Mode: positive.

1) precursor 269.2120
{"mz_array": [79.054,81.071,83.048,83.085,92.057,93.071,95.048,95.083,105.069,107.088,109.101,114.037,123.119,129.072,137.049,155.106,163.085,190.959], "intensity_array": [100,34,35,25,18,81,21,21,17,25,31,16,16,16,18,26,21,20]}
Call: Composition C16H29O3+; not identified further. Elutes at 212 s.

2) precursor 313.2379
{"mz_array": [79.054,80.049,81.070,83.048,91.053,92.049,93.055,93.070,95.085,99.079,108.044,110.060,141.128,154.064,156.078,277.215,295.227,311.084], "intensity_array": [35,12,34,30,20,88,14,29,29,13,79,18,41,16,100,23,28,18], "ion": ["C6H7+","","C6H9+","C5H7O+","","","","C7H9+","C7H11+","","","","C9H17O+ loss of C9H16O3","C8H10O3+•","","","C18H31O3+ loss of H2O",""]}
Call: Ion C18H33O4+, likely [M+H]+ of C18H32O4; structure open. Estimated probability 0.71. Elutes at 181 s.

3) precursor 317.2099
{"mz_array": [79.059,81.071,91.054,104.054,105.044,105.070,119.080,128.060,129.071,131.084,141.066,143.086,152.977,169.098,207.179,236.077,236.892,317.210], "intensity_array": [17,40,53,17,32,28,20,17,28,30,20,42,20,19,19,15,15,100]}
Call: Ion formula probably C18H30NaO3+. Elutes at 222 s.

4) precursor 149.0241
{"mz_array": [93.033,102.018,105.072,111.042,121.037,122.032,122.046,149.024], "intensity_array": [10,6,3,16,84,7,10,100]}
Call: Ion formula probably C8H5O3+. Elutes at 189 s.

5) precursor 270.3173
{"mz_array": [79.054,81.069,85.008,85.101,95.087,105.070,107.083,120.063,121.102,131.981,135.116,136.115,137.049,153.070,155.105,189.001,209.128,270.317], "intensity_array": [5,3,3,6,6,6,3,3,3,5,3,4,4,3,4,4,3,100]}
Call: Composition C18H40N+; not identified further. Elutes at 218 s.

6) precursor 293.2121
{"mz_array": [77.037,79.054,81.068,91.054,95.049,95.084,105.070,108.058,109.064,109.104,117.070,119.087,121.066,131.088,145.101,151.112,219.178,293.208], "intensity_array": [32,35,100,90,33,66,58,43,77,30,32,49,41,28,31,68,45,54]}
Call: Fragments with one fitting formula: 121.066 C8H9O+, 119.087 C9H11+, 117.070 C9H9+, 105.070 C8H9+, 91.054 C7H7+, 79.054 C6H7+. Often a marker: 91.054 (benzyl or tropylium); isomers are possible. Elutes at 211 s.

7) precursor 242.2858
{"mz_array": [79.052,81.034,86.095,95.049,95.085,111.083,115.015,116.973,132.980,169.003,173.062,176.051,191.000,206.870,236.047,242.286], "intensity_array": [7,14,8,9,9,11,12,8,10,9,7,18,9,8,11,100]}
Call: Ion formula probably C16H36N+. Elutes at 207 s.

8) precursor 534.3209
{"mz_array": [79.054,86.096,87.100,91.053,95.049,98.984,104.107,125.001,184.075,185.077,258.109,534.319], "intensity_array": [4,64,3,2,2,5,48,52,100,4,3,11], "ion": ["C6H7+","C5H12N+","","","","H4O4P+","C5H14NO+","C2H6O4P+","C5H15NO4P+","","","precursor"]}
Call: Likely the lipid PC 18:2 (C26H48NO8P, [M+H]+). Estimated probability 0.70. Elutes at 186 s.

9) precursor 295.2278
{"mz_array": [79.055,81.034,81.069,91.053,93.070,95.049,95.085,105.046,105.067,107.085,109.102,111.080,147.116,151.111,165.128,179.141,277.221,278.220], "intensity_array": [51,100,80,35,55,65,36,26,24,18,24,18,18,42,17,17,37,19], "ion": ["C6H7+","C5H5O+","C6H9+","","C7H9+","C6H7O+","C7H11+","","","C8H11+ loss of C10H20O3","C8H13+ loss of C10H18O3","C7H11O+ loss of C11H20O2","C11H15+ loss of C7H16O3","C10H15O+ loss of C8H16O2","C11H17O+ loss of C7H14O2","","",""]}
Call: Composition C18H31O3+; not identified further. This scan alone may not settle the call. Estimated probability 0.97. Elutes at 230 s.

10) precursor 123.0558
{"mz_array": [78.034,80.050,95.060,96.044,106.029,123.056], "intensity_array": [8,66,5,14,7,100], "ion": ["C5H4N+ loss of CH3NO","C5H6N+ loss of HNCO","C5H7N2+ loss of CO","C5H6NO+ loss of HCN","C6H4NO+ loss of NH3","precursor"]}
Call: Likely Nicotinamide, NC(=O)c1cccnc1 (C6H6N2O, [M+H]+). Class: Pyridines and derivatives. Estimated probability 0.89. Elutes at 209 s.
Ranked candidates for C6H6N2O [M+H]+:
- Nicotinamide, NC(=O)c1cccnc1: 0.89
- other: 0.11

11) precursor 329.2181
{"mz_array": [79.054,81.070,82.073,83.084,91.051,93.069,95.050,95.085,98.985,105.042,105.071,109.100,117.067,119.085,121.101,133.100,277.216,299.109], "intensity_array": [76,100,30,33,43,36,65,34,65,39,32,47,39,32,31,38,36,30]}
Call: Fragments with one fitting formula: 105.071 C8H9+, 95.085 C7H11+, 81.070 C6H9+. Elutes at 195 s.

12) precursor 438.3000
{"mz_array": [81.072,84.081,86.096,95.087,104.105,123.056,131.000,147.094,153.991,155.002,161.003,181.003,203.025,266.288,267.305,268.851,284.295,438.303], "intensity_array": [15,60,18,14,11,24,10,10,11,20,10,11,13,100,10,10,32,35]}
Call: Composition C21H45NO6P+; not identified further. This scan alone may not settle the call. Elutes at 216 s.

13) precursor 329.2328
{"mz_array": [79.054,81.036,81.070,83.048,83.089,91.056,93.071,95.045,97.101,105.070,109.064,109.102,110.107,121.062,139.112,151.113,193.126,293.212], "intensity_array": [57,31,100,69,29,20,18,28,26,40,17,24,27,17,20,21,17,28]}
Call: Composition C18H33O5+; not identified further. Some main peaks are unassigned, so the spectrum may be mixed. Elutes at 181 s.

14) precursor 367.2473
{"mz_array": [79.054,81.068,82.981,85.029,91.054,92.059,93.070,95.086,105.069,115.056,121.064,141.068,144.058,145.102,146.991,147.071,231.078,367.248], "intensity_array": [22,16,11,100,25,10,14,21,20,25,15,19,14,14,13,11,14,94], "ion": ["C6H7+","","","C4H5O2+","C7H7+","","C7H9+","C7H11+","","","C8H9O+","","C10H8O+•","C11H13+","","","","precursor"]}
Call: Composition C21H35O5+; not identified further. This scan alone may not settle the call. Estimated probability 0.96. Elutes at 188 s.

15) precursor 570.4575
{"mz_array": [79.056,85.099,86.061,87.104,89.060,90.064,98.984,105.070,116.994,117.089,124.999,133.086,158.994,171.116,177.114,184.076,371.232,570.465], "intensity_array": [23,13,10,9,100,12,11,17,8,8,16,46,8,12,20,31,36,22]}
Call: Fragments with one fitting formula: 105.070 C8H9+, 89.060 C4H9O2+, 86.061 C4H8NO+. Often a marker: 89.060 (polyethylene glycol unit); isomers are possible. Elutes at 238 s.

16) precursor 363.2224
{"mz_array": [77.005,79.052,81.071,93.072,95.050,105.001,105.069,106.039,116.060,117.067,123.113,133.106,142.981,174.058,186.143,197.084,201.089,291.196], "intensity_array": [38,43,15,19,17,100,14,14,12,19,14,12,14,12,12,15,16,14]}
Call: Ion formula probably C18H35O5S+. This scan alone may not settle the call. Elutes at 220 s.

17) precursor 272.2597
{"mz_array": [81.073,83.085,91.053,94.956,105.067,128.983,129.071,131.084,148.086,155.105,185.046,205.928,215.105,226.253,227.254,239.048,254.073,272.259], "intensity_array": [13,11,7,6,12,7,6,5,6,6,5,5,7,100,9,5,6,11], "ion": ["","C6H11+ loss of C10H23NO2","","","","","","","","","","","","C15H32N+ loss of CH2O2","","","","precursor"]}
Call: Ion C16H34NO2+, likely [M+H]+ of C16H33NO2; structure open. Class: Carboxylic acids and derivatives. Estimated probability 0.88. Elutes at 194 s.

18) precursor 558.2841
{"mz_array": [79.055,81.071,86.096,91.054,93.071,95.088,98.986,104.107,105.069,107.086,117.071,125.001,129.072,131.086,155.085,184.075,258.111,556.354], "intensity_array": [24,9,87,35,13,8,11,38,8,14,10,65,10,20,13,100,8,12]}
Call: Fragments with one fitting formula: 131.086 C10H11+, 117.071 C9H9+, 107.086 C8H11+, 105.069 C8H9+, 104.107 C5H14NO+, 93.071 C7H9+, 91.054 C7H7+, 86.096 C5H12N+, 79.055 C6H7+. Often a marker: 104.107 (choline), 91.054 (benzyl or tropylium); isomers are possible. Elutes at 177 s.

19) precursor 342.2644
{"mz_array": [78.010,79.055,81.069,84.045,85.028,93.068,95.087,97.067,97.097,129.078,142.076,154.079,207.140,215.132,240.234,244.205,272.236,342.264], "intensity_array": [5,17,5,5,100,7,12,7,7,10,12,5,5,5,17,6,5,18], "ion": ["","C6H7+","","C4H6NO+","C4H5O2+","","C7H11+","","","","","","","","C15H30NO+ loss of C4H6O3","","","precursor"]}
Call: Ion formula probably C19H36NO4+. Estimated probability 0.54. Elutes at 182 s.

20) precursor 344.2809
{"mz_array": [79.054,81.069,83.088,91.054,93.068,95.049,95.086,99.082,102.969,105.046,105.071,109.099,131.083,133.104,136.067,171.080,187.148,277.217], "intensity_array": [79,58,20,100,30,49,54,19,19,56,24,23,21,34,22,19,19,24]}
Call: Ion formula probably C19H38NO4+. Elutes at 224 s.

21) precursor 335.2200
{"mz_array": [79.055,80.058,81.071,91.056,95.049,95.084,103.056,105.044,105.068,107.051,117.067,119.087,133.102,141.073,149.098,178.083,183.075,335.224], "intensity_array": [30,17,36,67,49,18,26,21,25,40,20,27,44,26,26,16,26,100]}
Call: Fragments with one fitting formula: 133.102 C10H13+, 119.087 C9H11+, 81.071 C6H9+, 79.055 C6H7+. Elutes at 195 s.

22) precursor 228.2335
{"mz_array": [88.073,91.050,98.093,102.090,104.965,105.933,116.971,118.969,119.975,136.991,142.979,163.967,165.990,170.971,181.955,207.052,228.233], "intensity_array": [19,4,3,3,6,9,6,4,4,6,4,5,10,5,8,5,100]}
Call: Composition C14H30NO+; not identified further. This scan alone may not settle the call. Elutes at 228 s.

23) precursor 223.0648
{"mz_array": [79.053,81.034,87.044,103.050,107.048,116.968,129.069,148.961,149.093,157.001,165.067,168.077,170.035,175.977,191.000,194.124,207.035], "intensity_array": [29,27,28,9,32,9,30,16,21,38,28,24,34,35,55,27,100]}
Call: Ion formula probably C9H19S3+. This scan alone may not settle the call. Some main peaks are unassigned, so the spectrum may be mixed. Elutes at 186 s.

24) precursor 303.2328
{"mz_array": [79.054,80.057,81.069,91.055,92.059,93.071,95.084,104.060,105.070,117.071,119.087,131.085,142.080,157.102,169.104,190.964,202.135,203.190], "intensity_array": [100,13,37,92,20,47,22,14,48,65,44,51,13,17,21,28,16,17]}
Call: Composition C20H31O2+; not identified further. Elutes at 224 s.

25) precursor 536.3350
{"mz_array": [86.096,87.099,93.070,98.985,104.107,105.111,125.000,143.010,184.074,185.078,518.327,519.326,536.338], "intensity_array": [42,3,2,8,20,2,41,4,100,6,14,4,2], "ion": ["C5H12N+","","","H4O4P+","C5H14NO+","","C2H6O4P+","","C5H15NO4P+","","C26H49NO7P+ loss of H2O","","precursor"]}
Call: Ion C26H51NO8P+, likely [M+H]+ of C26H50NO8P; structure open. Class: Glycerophospholipids. Estimated probability 0.99. Elutes at 182 s.

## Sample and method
Source: Mus musculus
Mass spectrometer: maXis
Run details: health: chronic Trypanosoma cruzi infection (Chagas disease); material: heart tissue
Title: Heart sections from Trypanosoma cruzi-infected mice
